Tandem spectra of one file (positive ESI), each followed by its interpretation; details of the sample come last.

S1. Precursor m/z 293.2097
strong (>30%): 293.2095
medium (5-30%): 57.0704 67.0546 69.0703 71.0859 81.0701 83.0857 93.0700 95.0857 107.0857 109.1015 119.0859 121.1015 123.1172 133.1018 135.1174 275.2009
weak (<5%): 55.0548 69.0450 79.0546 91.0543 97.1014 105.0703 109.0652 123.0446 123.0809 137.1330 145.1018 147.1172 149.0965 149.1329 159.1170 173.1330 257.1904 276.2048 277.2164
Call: Low-mass fragments fit 173.1330 C13H17+, 159.1170 C12H15+, 149.1329 C11H17+, 149.0965 C10H13O+, 147.1172 C11H15+, 145.1018 C11H13+, 137.1330 C10H17+, 135.1174 C10H15+, 123.1172 C9H15+, 123.0809 C8H11O+, 123.0446 C7H7O2+, 121.1015 C9H13+, 119.0859 C9H11+, 109.1015 C8H13+, 109.0652 C7H9O+, 107.0857 C8H11+, 105.0703 C8H9+, 97.1014 C7H13+, 95.0857 C7H11+, 93.0700 C7H9+, 91.0543 C7H7+, 83.0857 C6H11+, 81.0701 C6H9+, 79.0546 C6H7+, 71.0859 C5H11+, 69.0703 C5H9+, 69.0450 C3H5N2+, 67.0546 C5H7+, 57.0704 C4H9+, 55.0548 C4H7+. Observed at 311 s.

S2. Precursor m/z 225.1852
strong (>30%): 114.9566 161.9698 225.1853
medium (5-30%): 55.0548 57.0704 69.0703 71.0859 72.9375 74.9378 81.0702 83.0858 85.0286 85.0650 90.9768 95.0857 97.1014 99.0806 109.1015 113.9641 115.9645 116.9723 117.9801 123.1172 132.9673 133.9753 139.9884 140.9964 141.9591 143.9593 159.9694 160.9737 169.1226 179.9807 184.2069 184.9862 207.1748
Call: Best ion formula, uncertain: C14H25O2+. Some main peaks are unassigned, so the spectrum may be mixed. Observed at 312 s.

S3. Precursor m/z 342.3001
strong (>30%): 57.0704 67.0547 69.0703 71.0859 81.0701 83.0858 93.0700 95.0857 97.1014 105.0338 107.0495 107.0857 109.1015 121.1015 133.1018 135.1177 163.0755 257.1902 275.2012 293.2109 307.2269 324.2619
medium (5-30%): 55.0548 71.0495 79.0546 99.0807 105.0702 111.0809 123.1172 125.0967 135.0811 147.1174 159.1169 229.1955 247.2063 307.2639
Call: Ion C20H40NO3+, likely [M+NH4]+ of C20H36O3; structure open. Observed at 313 s.
Peak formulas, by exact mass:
m/z 307.2639 C20H35O2+ loss of H2O + NH3
m/z 247.2063 C17H27O+ loss of C3H13NO2
m/z 229.1955 C17H25+
m/z 159.1169 C12H15+
m/z 147.1174 C11H15+
m/z 135.1177 C10H15+
m/z 135.0811 C9H11O+
m/z 133.1018 C10H13+
m/z 125.0967 C8H13O+
m/z 123.1172 C9H15+
m/z 121.1015 C9H13+
m/z 111.0809 C7H11O+
m/z 109.1015 C8H13+
m/z 107.0857 C8H11+
m/z 107.0495 C7H7O+
m/z 105.0702 C8H9+
m/z 105.0338 C7H5O+
m/z 99.0807 C6H11O+
m/z 97.1014 C7H13+
m/z 95.0857 C7H11+
m/z 93.0700 C7H9+
m/z 83.0858 C6H11+
m/z 81.0701 C6H9+
m/z 79.0546 C6H7+
m/z 71.0859 C5H11+
m/z 71.0495 C4H7O+
m/z 69.0703 C5H9+
m/z 67.0547 C5H7+
m/z 57.0704 C4H9+
m/z 55.0548 C4H7+

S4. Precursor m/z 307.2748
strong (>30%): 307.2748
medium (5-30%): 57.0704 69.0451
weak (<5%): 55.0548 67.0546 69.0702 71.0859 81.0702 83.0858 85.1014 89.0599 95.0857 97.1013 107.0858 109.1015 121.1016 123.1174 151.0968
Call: Best ion formula, uncertain: C19H35N2O+. Observed at 314 s.
Peak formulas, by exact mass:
m/z 307.2748 precursor
m/z 123.1174 C9H15+
m/z 121.1016 C9H13+
m/z 109.1015 C8H13+
m/z 107.0858 C8H11+
m/z 97.1013 C7H13+
m/z 95.0857 C7H11+
m/z 85.1014 C6H13+
m/z 83.0858 C6H11+
m/z 81.0702 C6H9+
m/z 71.0859 C5H11+
m/z 69.0702 C5H9+
m/z 69.0451 C3H5N2+
m/z 67.0546 C5H7+
m/z 57.0704 C4H9+
m/z 55.0548 C4H7+

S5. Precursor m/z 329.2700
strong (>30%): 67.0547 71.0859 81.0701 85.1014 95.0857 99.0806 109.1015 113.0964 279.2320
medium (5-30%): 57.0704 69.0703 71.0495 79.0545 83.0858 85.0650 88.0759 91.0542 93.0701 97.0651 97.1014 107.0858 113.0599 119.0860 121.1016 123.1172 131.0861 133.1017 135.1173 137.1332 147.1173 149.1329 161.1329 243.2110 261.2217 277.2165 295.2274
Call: Ion C19H37O4+, likely [M+H]+ of C19H36O4; structure open. Observed at 314 s.
Peak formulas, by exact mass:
m/z 295.2274 C18H31O3+ loss of CH6O
m/z 279.2320 C18H31O2+ loss of CH6O2
m/z 277.2165 C18H29O2+ loss of CH8O2
m/z 261.2217 C18H29O+ loss of CH8O3
m/z 243.2110 C18H27+ loss of CH10O4
m/z 161.1329 C12H17+
m/z 149.1329 C11H17+
m/z 147.1173 C11H15+
m/z 137.1332 C10H17+
m/z 135.1173 C10H15+
m/z 133.1017 C10H13+
m/z 131.0861 C10H11+
m/z 123.1172 C9H15+
m/z 121.1016 C9H13+
m/z 119.0860 C9H11+
m/z 113.0964 C7H13O+
m/z 113.0599 C6H9O2+
m/z 109.1015 C8H13+
m/z 107.0858 C8H11+
m/z 99.0806 C6H11O+
m/z 97.1014 C7H13+
m/z 97.0651 C6H9O+
m/z 95.0857 C7H11+
m/z 93.0701 C7H9+
m/z 91.0542 C7H7+
m/z 85.1014 C6H13+
m/z 85.0650 C5H9O+
m/z 83.0858 C6H11+
m/z 81.0701 C6H9+
m/z 79.0545 C6H7+
m/z 71.0859 C5H11+
m/z 71.0495 C4H7O+
m/z 69.0703 C5H9+
m/z 67.0547 C5H7+
m/z 57.0704 C4H9+

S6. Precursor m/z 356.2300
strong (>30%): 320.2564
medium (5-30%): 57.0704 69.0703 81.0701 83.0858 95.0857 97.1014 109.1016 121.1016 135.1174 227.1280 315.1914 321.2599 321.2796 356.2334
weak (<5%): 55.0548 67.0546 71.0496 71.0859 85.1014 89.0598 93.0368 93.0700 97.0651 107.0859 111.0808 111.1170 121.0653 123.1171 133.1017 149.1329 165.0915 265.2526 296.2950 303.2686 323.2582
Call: Low-mass fragments fit 135.1174 C10H15+, 121.1016 C9H13+, 109.1016 C8H13+, 97.1014 C7H13+, 95.0857 C7H11+, 83.0858 C6H11+, 81.0701 C6H9+, 69.0703 C5H9+, 57.0704 C4H9+. Observed at 315 s.

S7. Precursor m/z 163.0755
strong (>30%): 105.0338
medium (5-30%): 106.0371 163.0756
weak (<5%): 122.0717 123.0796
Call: Ion C10H11O2+, likely [M+H]+ of C10H10O2; structure open. Observed at 316 s.
Peak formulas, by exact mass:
m/z 163.0756 precursor
m/z 105.0338 C7H5O+ loss of C3H6O
Possible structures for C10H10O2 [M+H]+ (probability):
Allyl benzoate, C=CCOC(=O)c1ccccc1, p=0.17
Benzoylacetone, CC(=O)CC(=O)c1ccccc1, p=0.09
1-(7-methoxycyclohepta-1,3,4,6-tetraen-1-yl)ethanone, COC1=CC=C=CC=C1C(C)=O, p=0.05
something else, p=0.69

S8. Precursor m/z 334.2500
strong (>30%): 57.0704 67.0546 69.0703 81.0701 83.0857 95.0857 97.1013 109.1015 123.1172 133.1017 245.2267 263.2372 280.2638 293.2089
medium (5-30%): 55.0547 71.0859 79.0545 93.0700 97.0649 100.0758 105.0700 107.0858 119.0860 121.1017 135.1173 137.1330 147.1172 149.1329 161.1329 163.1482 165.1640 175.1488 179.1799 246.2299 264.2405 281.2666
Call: Low-mass fragments fit 165.1640 C12H21+, 163.1482 C12H19+, 161.1329 C12H17+, 149.1329 C11H17+, 147.1172 C11H15+, 137.1330 C10H17+, 135.1173 C10H15+, 133.1017 C10H13+, 123.1172 C9H15+, 121.1017 C9H13+, 119.0860 C9H11+, 109.1015 C8H13+, 107.0858 C8H11+, 105.0700 C8H9+, 100.0758 C5H10NO+, 97.1013 C7H13+, 97.0649 C6H9O+, 95.0857 C7H11+, 93.0700 C7H9+, 83.0857 C6H11+, 81.0701 C6H9+, 79.0545 C6H7+, 71.0859 C5H11+, 69.0703 C5H9+, 67.0546 C5H7+, 57.0704 C4H9+, 55.0547 C4H7+. Observed at 316 s.

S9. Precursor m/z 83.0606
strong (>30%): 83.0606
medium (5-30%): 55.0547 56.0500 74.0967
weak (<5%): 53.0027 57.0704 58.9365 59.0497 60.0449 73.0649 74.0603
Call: Ion formula C4H7N2+; adduct and structure open. May be an in-source fragment. Observed at 317 s.

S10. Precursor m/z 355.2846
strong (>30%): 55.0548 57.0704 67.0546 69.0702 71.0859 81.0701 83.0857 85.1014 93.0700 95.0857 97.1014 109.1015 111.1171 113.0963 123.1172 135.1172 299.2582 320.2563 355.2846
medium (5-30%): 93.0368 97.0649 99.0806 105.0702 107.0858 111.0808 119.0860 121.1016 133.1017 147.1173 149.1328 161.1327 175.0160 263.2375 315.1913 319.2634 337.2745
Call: Ion formula C21H39O4+; adduct and structure open. Observed at 317 s.
Peak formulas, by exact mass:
m/z 355.2846 precursor
m/z 337.2745 C21H37O3+ loss of H2O
m/z 319.2634 C21H35O2+ loss of 2 H2O
m/z 299.2582 C18H35O3+ loss of C3H4O
m/z 263.2375 C18H31O+ loss of C3H8O3
m/z 161.1327 C12H17+
m/z 149.1328 C11H17+
m/z 147.1173 C11H15+
m/z 135.1172 C10H15+
m/z 133.1017 C10H13+
m/z 123.1172 C9H15+
m/z 121.1016 C9H13+
m/z 119.0860 C9H11+
m/z 113.0963 C7H13O+
m/z 111.1171 C8H15+
m/z 111.0808 C7H11O+
m/z 109.1015 C8H13+
m/z 107.0858 C8H11+
m/z 105.0702 C8H9+
m/z 99.0806 C6H11O+
m/z 97.1014 C7H13+
m/z 97.0649 C6H9O+
m/z 95.0857 C7H11+
m/z 93.0700 C7H9+
m/z 85.1014 C6H13+
m/z 83.0857 C6H11+
m/z 81.0701 C6H9+
m/z 71.0859 C5H11+
m/z 69.0702 C5H9+
m/z 67.0546 C5H7+
m/z 57.0704 C4H9+
m/z 55.0548 C4H7+

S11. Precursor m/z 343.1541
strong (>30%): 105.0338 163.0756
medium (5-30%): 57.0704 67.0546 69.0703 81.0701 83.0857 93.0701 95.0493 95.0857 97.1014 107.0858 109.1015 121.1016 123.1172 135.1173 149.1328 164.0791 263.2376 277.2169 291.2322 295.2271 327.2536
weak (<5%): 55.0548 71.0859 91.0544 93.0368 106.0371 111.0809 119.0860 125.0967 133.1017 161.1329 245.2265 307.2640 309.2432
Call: [M+H]+ of C20H22O5; best candidate, uncertain: Di(propylene glycol) dibenzoate, CC(COCC(C)OC(=O)c1ccccc1)OC(=O)c1ccccc1. Class: Benzene and substituted derivatives. Observed at 317 s.
Peak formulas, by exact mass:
m/z 163.0756 C10H11O2+
m/z 161.1329 C12H17+
m/z 149.1328 C11H17+
m/z 135.1173 C10H15+
m/z 133.1017 C10H13+
m/z 123.1172 C9H15+
m/z 121.1016 C9H13+
m/z 109.1015 C8H13+
m/z 107.0858 C8H11+
m/z 105.0338 C7H5O+
m/z 97.1014 C7H13+
m/z 95.0857 C7H11+
m/z 95.0493 C6H7O+
m/z 93.0701 C7H9+
m/z 83.0857 C6H11+
m/z 81.0701 C6H9+
m/z 71.0859 C5H11+
m/z 69.0703 C5H9+
m/z 67.0546 C5H7+
m/z 57.0704 C4H9+
Possible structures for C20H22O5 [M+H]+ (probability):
Di(propylene glycol) dibenzoate, CC(COCC(C)OC(=O)c1ccccc1)OC(=O)c1ccccc1, p=0.55
2-(2-benzoyloxypropoxy)propyl benzoate, CC(COC(=O)c1ccccc1)OCC(C)OC(=O)c1ccccc1, p=0.08
3-(3-benzoyloxypropoxy)propyl benzoate, O=C(OCCCOCCCOC(=O)c1ccccc1)c1ccccc1, p=0.06
1-(1-benzoyloxypropoxy)propyl benzoate, CCC(OC(=O)c1ccccc1)OC(CC)OC(=O)c1ccccc1, p=0.05
2-(1-benzoyloxypropan-2-yloxy)propyl benzoate, CC(COC(=O)c1ccccc1)OC(C)COC(=O)c1ccccc1, p=0.03
something else, p=0.23

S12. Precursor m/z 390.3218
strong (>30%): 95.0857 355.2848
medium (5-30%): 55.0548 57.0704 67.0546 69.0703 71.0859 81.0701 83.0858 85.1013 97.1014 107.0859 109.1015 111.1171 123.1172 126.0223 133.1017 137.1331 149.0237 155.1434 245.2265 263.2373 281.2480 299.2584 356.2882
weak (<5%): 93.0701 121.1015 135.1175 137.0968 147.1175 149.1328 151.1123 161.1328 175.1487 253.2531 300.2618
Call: Likely the lipid MG 18:1;O (C21H40O5, [M+NH4]+). Observed at 320 s.
Peak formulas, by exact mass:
m/z 355.2848 C21H39O4+ loss of H2O + NH3
m/z 299.2584 C18H35O3+ loss of C3H9NO2
m/z 281.2480 C18H33O2+
m/z 263.2373 C18H31O+
m/z 253.2531 C17H33O+
m/z 245.2265 C18H29+
m/z 155.1434 C10H19O+
m/z 149.1328 C11H17+
m/z 147.1175 C11H15+
m/z 137.1331 C10H17+
m/z 137.0968 C9H13O+
m/z 133.1017 C10H13+
m/z 123.1172 C9H15+
m/z 111.1171 C8H15+
m/z 109.1015 C8H13+
m/z 107.0859 C8H11+
m/z 97.1014 C7H13+
m/z 95.0857 C7H11+
m/z 93.0701 C7H9+
m/z 85.1013 C6H13+
m/z 83.0858 C6H11+
m/z 81.0701 C6H9+
m/z 71.0859 C5H11+
m/z 69.0703 C5H9+
m/z 67.0546 C5H7+
m/z 57.0704 C4H9+
m/z 55.0548 C4H7+

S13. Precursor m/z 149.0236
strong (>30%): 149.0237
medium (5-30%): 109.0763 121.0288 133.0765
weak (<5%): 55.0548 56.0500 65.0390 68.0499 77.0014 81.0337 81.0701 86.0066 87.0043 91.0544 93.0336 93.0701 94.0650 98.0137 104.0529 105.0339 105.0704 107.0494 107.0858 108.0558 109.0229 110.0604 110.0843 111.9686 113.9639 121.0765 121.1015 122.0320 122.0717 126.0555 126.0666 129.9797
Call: Ion formula C8H5O3+; adduct and structure open. Observed at 321 s.

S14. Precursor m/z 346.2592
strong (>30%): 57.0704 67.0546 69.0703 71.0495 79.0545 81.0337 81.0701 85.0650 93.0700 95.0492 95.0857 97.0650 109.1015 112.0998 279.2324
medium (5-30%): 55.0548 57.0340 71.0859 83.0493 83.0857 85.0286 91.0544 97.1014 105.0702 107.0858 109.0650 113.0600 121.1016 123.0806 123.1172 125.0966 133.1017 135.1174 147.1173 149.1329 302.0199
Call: Ion C18H36NO5+, likely [M+NH4]+ of C18H32O5; structure open. Observed at 321 s.
Peak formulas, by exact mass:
m/z 149.1329 C11H17+
m/z 147.1173 C11H15+
m/z 135.1174 C10H15+
m/z 133.1017 C10H13+
m/z 125.0966 C8H13O+
m/z 123.1172 C9H15+
m/z 123.0806 C8H11O+
m/z 121.1016 C9H13+
m/z 113.0600 C6H9O2+
m/z 109.1015 C8H13+
m/z 109.0650 C7H9O+
m/z 107.0858 C8H11+
m/z 105.0702 C8H9+
m/z 97.1014 C7H13+
m/z 97.0650 C6H9O+
m/z 95.0857 C7H11+
m/z 95.0492 C6H7O+
m/z 93.0700 C7H9+
m/z 91.0544 C7H7+
m/z 85.0650 C5H9O+
m/z 85.0286 C4H5O2+
m/z 83.0857 C6H11+
m/z 83.0493 C5H7O+
m/z 81.0701 C6H9+
m/z 81.0337 C5H5O+
m/z 79.0545 C6H7+
m/z 71.0859 C5H11+
m/z 71.0495 C4H7O+
m/z 69.0703 C5H9+
m/z 67.0546 C5H7+
m/z 57.0704 C4H9+
m/z 57.0340 C3H5O+
m/z 55.0548 C4H7+

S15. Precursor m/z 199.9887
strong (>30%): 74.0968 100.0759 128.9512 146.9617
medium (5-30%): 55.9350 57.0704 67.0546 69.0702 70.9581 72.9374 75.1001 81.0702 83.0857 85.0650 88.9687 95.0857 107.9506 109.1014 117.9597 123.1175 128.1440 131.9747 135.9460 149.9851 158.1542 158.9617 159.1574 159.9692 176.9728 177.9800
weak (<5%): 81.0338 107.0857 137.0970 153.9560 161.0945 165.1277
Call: Reads as inorganic or metal-containing ion. This scan alone may not settle the call. Observed at 322 s.

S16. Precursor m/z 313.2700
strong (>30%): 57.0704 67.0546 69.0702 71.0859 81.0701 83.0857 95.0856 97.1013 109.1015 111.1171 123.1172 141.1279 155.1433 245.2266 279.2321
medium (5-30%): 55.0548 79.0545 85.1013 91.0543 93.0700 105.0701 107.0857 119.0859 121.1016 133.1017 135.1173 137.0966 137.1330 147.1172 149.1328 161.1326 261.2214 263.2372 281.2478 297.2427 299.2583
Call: Low-mass fragments fit 111.1171 C8H15+, 109.1015 C8H13+, 107.0857 C8H11+, 105.0701 C8H9+, 97.1013 C7H13+, 95.0856 C7H11+, 93.0700 C7H9+, 91.0543 C7H7+, 85.1013 C6H13+, 83.0857 C6H11+, 81.0701 C6H9+, 79.0545 C6H7+, 71.0859 C5H11+, 69.0702 C5H9+, 67.0546 C5H7+, 57.0704 C4H9+, 55.0548 C4H7+. Observed at 323 s.

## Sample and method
Organism: Mus musculus
MS platform: Q Exactive
Material: blood plasma
Time: 10 weeks
Study: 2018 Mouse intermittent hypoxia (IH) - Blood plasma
Keywords: intermittent hypoxia, Blood plasma
MassIVE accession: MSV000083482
